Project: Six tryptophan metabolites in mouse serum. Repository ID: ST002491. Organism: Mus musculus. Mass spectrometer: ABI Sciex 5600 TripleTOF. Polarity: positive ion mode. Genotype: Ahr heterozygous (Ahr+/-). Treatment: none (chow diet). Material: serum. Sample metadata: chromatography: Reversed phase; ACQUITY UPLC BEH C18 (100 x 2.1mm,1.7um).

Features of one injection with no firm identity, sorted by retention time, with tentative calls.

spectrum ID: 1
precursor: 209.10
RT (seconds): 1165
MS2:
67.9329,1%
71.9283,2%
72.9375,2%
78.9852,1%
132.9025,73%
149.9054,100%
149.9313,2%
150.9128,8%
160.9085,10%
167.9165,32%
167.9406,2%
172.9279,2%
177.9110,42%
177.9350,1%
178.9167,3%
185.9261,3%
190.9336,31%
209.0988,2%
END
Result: Reads as inorganic or metal-containing ion. Confidence 0.80.

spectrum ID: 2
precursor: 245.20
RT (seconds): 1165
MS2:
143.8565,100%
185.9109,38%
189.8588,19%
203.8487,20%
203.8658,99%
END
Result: Reads as inorganic or metal-containing ion. A better scan would help confirm this. Confidence 0.78.

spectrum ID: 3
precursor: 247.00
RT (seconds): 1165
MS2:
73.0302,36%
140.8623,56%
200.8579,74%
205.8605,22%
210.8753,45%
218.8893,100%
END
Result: Reads as inorganic or metal-containing ion. A better scan would help confirm this. Confidence 0.78.

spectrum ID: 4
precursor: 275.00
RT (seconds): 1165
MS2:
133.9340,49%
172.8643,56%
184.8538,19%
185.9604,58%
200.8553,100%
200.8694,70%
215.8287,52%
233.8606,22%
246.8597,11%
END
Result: Reads as inorganic or metal-containing ion. A better scan would help confirm this. Confidence 0.78.

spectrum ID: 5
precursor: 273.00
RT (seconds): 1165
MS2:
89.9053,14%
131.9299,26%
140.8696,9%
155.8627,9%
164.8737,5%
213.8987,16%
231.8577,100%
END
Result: Reads as inorganic or metal-containing ion. A better scan would help confirm this. Confidence 0.78.

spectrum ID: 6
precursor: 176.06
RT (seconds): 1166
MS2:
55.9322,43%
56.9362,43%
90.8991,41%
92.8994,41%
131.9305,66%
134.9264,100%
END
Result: Reads as inorganic or metal-containing ion. A better scan would help confirm this. Confidence 0.78.

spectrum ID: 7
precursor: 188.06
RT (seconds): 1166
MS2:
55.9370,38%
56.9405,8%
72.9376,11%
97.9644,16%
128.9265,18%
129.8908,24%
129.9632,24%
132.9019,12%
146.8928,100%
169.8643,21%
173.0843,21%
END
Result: Reads as inorganic or metal-containing ion. Confidence 0.80.

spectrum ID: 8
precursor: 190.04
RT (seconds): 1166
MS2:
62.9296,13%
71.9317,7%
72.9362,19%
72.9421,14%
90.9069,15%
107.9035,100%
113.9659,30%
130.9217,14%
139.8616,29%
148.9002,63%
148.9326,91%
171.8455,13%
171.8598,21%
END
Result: Reads as inorganic or metal-containing ion. Confidence 0.80.
